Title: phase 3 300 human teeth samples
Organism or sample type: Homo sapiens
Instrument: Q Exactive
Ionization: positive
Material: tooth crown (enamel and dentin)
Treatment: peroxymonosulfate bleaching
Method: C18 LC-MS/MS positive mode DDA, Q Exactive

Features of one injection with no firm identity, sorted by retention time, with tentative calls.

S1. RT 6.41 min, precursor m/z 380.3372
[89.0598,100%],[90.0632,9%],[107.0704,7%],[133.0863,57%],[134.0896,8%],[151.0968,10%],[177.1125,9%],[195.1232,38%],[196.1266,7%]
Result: [M+NH4]+ of C20H42O5; a weak lead is 3,6,9,12-Tetraoxatetracosan-1-ol, CCCCCCCCCCCCOCCOCCOCCOCCO or something close to it. Class: Organooxygen compounds.
Assigned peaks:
195.1232 C8H19O5+
151.0968 C6H15O4+
107.0704 C4H11O3+
Possible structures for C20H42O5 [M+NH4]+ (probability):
3,6,9,12-Tetraoxatetracosan-1-ol, CCCCCCCCCCCCOCCOCCOCCOCCO (69%)
2-[2-[2-(2-dodecan-2-yloxyethoxy)ethoxy]ethoxy]ethanol, CCCCCCCCCCC(C)OCCOCCOCCOCCO (9%)
2-[2-[2-(2-dodecan-3-yloxyethoxy)ethoxy]ethoxy]ethanol, CCCCCCCCCC(CC)OCCOCCOCCOCCO (6%)
something else (16%)

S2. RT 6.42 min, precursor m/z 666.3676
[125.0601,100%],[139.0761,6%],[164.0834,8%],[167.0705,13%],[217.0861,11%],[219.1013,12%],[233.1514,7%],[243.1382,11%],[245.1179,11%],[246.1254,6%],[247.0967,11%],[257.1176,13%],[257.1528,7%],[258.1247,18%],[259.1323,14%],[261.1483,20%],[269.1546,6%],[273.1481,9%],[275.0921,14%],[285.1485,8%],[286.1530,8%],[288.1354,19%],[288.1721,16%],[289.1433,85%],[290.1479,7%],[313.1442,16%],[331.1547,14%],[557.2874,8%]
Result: Small ions: 139.0761 C8H11O2+, 125.0601 C7H9O2+. No formula scored well. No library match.

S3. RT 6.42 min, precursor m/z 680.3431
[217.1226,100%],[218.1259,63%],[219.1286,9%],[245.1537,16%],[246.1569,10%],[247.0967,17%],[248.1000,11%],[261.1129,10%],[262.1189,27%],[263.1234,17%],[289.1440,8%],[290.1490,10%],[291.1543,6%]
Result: Ion formula probably C38H50NO10+. This scan alone may not settle the call.
Assigned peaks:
289.1440 C17H21O4+
261.1129 C15H17O4+
247.0967 C14H15O4+
245.1537 C16H21O2+
217.1226 C14H17O2+

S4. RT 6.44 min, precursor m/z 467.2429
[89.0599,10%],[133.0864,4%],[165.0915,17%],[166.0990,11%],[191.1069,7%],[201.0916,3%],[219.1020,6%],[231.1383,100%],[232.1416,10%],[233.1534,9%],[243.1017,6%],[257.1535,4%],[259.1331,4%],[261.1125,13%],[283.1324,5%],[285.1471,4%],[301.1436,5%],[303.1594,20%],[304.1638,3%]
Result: Small ions: 165.0915 C10H13O2+, 89.0599 C4H9O2+. No formula scored well. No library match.

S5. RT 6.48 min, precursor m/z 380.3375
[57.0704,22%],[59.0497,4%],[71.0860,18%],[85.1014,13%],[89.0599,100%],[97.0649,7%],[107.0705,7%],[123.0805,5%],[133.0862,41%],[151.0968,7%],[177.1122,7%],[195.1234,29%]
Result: [M+NH4]+ of C20H42O5; probably 3,6,9,12-Tetraoxatetracosan-1-ol, CCCCCCCCCCCCOCCOCCOCCOCCO or a near isomer. Class: Organooxygen compounds.
Assigned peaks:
195.1234 C8H19O5+
151.0968 C6H15O4+
107.0705 C4H11O3+
97.0649 C6H9O+
85.1014 C6H13+
71.0860 C5H11+
59.0497 C3H7O+
57.0704 C4H9+
Possible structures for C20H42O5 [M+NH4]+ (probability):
3,6,9,12-Tetraoxatetracosan-1-ol, CCCCCCCCCCCCOCCOCCOCCOCCO (80%)
2-[2-[2-[2-(5-methylundecoxy)ethoxy]ethoxy]ethoxy]ethanol, CCCCCCC(C)CCCCOCCOCCOCCOCCO (5%)
something else (15%)

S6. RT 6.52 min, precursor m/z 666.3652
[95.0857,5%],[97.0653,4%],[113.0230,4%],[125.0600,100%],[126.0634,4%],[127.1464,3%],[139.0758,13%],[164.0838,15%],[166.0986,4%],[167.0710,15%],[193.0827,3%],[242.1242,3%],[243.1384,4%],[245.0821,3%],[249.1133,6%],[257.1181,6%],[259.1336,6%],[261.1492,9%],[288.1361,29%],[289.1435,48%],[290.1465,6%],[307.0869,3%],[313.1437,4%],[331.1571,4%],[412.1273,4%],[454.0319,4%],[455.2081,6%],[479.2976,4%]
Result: Small ions: 167.0710 C9H11O3+, 139.0758 C8H11O2+, 125.0600 C7H9O2+, 95.0857 C7H11+. Formula candidates: C38H52NO9+, score 0.38. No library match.

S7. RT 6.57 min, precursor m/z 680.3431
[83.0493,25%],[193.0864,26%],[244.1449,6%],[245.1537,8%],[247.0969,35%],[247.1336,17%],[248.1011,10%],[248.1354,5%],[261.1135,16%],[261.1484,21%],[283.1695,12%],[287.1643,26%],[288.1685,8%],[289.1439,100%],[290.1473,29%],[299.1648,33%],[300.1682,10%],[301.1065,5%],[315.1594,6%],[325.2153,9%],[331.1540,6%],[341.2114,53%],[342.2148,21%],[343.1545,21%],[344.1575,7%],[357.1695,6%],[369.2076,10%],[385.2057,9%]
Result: Ion formula probably C38H50NO10+.
Assigned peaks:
369.2076 C23H29O4+
357.1695 C21H25O5+
343.1545 C20H23O5+
341.2114 C22H29O3+
331.1540 C19H23O5+
315.1594 C19H23O4+
299.1648 C19H23O3+
289.1439 C17H21O4+
287.1643 C18H23O3+
283.1695 C19H23O2+
261.1484 C16H21O3+
261.1135 C15H17O4+
247.1336 C15H19O3+
247.0969 C14H15O4+
245.1537 C16H21O2+
193.0864 C11H13O3+
83.0493 C5H7O+

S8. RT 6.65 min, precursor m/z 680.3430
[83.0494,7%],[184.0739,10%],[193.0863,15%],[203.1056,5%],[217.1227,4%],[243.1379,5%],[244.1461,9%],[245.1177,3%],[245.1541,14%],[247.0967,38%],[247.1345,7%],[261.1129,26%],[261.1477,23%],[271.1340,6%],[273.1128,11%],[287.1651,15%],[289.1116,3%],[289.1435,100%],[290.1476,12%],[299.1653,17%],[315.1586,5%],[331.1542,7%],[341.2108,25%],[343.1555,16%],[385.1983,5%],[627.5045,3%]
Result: Ion formula probably C38H50NO10+.
Assigned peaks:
343.1555 C20H23O5+
341.2108 C22H29O3+
331.1542 C19H23O5+
299.1653 C19H23O3+
289.1435 C17H21O4+
287.1651 C18H23O3+
273.1128 C16H17O4+
271.1340 C17H19O3+
261.1129 C15H17O4+
247.0967 C14H15O4+
245.1541 C16H21O2+
243.1379 C16H19O2+
193.0863 C11H13O3+
83.0494 C5H7O+

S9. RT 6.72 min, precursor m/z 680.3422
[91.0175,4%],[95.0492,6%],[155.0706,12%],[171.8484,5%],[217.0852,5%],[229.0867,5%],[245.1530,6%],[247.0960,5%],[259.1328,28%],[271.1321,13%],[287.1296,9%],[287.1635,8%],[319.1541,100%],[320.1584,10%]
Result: Ion formula probably C38H50NO10+. This scan alone may not settle the call.
Assigned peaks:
319.1541 C18H23O5+
259.1328 C16H19O3+
229.0867 C14H13O3+
155.0706 C8H11O3+
95.0492 C6H7O+

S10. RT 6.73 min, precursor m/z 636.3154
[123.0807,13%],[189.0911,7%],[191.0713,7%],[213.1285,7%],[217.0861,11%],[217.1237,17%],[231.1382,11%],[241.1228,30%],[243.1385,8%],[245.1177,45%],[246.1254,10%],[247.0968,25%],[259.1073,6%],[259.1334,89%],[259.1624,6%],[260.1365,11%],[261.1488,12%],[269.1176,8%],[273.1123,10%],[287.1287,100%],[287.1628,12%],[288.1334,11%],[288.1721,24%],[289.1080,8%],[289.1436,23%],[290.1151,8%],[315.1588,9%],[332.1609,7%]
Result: Formula candidates: C29H51NO12P+, score 0.66. If right, neutral C29H50NO12P, [M+H]+. If C29H51NO12P+: assigned ions: 315.1588 C19H23O4+, 290.1151 C12H21NO5P+, 289.1436 C17H21O4+, 289.1080 C16H17O5+, 288.1721 C14H27NO3P+, 287.1628 C11H28O6P+, 287.1287 C17H19O4+, 273.1123 C16H17O4+, 269.1176 C17H17O3+, 261.1488 C16H21O3+, 259.1334 C16H19O3+, 247.0968 C14H15O4+, 246.1254 C11H21NO3P+, 245.1177 C15H17O3+, 243.1385 C16H19O2+, 241.1228 C16H17O2+, 231.1382 C15H19O2+, 217.1237 C14H17O2+, 217.0861 C13H13O3+, 213.1285 C15H17O+, 191.0713 C11H11O3+, 189.0911 C12H13O2+. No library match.

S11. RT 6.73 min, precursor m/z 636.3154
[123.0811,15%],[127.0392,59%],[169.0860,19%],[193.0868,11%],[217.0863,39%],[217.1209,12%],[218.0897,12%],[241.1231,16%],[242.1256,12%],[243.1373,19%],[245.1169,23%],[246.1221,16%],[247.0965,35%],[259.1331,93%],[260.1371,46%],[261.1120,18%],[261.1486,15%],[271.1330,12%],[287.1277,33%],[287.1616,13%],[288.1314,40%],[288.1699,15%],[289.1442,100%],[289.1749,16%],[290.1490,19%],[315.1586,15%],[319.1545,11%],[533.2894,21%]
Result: Small ions: 127.0392 C6H7O3+. No formula scored well. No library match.

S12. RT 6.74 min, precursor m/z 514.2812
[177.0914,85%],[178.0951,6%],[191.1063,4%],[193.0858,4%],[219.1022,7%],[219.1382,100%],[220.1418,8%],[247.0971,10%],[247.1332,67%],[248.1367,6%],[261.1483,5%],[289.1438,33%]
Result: Ion formula probably C29H40NO7+.
Assigned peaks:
289.1438 C17H21O4+
261.1483 C16H21O3+
247.1332 C15H19O3+
247.0971 C14H15O4+
219.1382 C14H19O2+
219.1022 C13H15O3+
193.0858 C11H13O3+
191.1063 C12H15O2+
177.0914 C11H13O2+
Possible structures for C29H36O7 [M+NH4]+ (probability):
CCCc1c(OCCCOc2ccc(C(C)=O)c(O)c2CC2CC2)ccc2c1OC(C(=O)OC)CC2 (4%)
C=CCc1c(OCCCOc2ccc3c(c2CCC)OC(C(=O)OC)CC3)ccc(C(C)=O)c1OC (4%)
CCCc1c(OCCCOc2ccc(C(C)=O)c(OC)c2CC2CC2)ccc2c1OC(C(=O)O)CC2 (3%)
something else (89%)

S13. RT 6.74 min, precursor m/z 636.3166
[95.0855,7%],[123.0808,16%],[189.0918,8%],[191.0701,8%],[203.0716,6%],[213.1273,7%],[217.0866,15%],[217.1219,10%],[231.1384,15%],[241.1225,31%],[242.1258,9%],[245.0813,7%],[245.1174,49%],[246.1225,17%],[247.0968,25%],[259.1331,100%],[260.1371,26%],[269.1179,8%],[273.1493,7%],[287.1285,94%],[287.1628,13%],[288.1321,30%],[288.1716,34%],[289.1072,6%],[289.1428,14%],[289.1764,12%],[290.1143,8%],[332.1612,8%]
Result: Small ions: 95.0855 C7H11+. No formula scored well. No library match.

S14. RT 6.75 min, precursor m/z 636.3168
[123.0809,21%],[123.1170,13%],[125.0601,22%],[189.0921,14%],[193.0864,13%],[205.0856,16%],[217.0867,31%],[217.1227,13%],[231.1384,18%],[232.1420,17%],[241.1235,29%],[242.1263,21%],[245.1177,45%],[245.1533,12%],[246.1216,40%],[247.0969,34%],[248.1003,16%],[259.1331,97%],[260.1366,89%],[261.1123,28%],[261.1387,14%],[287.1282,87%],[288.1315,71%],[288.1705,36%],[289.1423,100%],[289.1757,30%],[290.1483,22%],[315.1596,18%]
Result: Small ions: 125.0601 C7H9O2+, 123.1170 C9H15+. No formula scored well. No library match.

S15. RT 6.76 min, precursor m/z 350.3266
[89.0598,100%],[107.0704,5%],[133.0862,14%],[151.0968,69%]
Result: [M+NH4]+ of C19H40O4; a weak lead is 2-[2-(2-tridecoxyethoxy)ethoxy]ethanol, CCCCCCCCCCCCCOCCOCCOCCO or something close to it. Class: Organooxygen compounds.
Assigned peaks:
151.0968 C6H15O4+
107.0704 C4H11O3+
Possible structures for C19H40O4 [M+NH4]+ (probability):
2-[2-(2-tridecoxyethoxy)ethoxy]ethanol, CCCCCCCCCCCCCOCCOCCOCCO (50%)
2-[2-(2-tridecan-2-yloxyethoxy)ethoxy]ethanol, CCCCCCCCCCCC(C)OCCOCCOCCO (9%)
something else (41%)

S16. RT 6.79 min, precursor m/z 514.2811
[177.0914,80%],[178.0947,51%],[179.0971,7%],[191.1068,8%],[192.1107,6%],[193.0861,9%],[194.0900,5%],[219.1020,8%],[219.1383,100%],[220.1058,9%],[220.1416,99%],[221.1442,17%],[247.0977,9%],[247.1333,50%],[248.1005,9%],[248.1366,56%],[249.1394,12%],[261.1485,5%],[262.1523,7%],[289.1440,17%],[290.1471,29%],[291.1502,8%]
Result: Ion formula C29H40NO7+; adduct and structure open. This scan alone may not settle the call. Some main peaks are unassigned, so the spectrum may be mixed.

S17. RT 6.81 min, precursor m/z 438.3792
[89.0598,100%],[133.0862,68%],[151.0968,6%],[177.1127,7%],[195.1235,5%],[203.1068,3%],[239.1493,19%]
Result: Ion C23H52NO6+, likely [M+NH4]+ of C23H48O6; structure open. Class: Organooxygen compounds.
Assigned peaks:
239.1493 C10H23O6+
195.1235 C8H19O5+
151.0968 C6H15O4+
Possible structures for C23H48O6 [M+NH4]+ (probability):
2-[2-[2-[2-(2-tridecoxyethoxy)ethoxy]ethoxy]ethoxy]ethanol, CCCCCCCCCCCCCOCCOCCOCCOCCOCCO (13%)
CCCCCCCCCCCC(C)OCCOCCOCCOCCOCCO (in silico) (8%)
CCCCCCCC(CCCCC)OCCOCCOCCOCCOCCO (3%)
something else (76%)

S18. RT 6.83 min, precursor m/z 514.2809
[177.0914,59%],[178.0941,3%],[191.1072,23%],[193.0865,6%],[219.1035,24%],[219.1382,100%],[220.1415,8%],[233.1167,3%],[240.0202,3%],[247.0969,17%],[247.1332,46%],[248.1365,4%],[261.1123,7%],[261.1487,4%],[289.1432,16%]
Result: Ion formula probably C29H40NO7+.
Assigned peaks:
289.1432 C17H21O4+
261.1123 C15H17O4+
247.1332 C15H19O3+
247.0969 C14H15O4+
219.1382 C14H19O2+
193.0865 C11H13O3+
191.1072 C12H15O2+
177.0914 C11H13O2+
Possible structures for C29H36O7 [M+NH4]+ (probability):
CCCc1c(OCCCOc2ccc(C(C)=O)c(O)c2CC2CC2)ccc2c1OC(C(=O)OC)CC2 (4%)
C=CCc1c(OCCCOc2ccc3c(c2CCC)OC(C(=O)OC)CC3)ccc(C(C)=O)c1OC (4%)
CCCc1c(OCCCOc2ccc(C(C)=O)c(OC)c2CC2CC2)ccc2c1OC(C(=O)O)CC2 (3%)
something else (89%)

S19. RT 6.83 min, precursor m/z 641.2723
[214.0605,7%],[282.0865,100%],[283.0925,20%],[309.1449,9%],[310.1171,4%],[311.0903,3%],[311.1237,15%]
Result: No formula scored well. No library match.
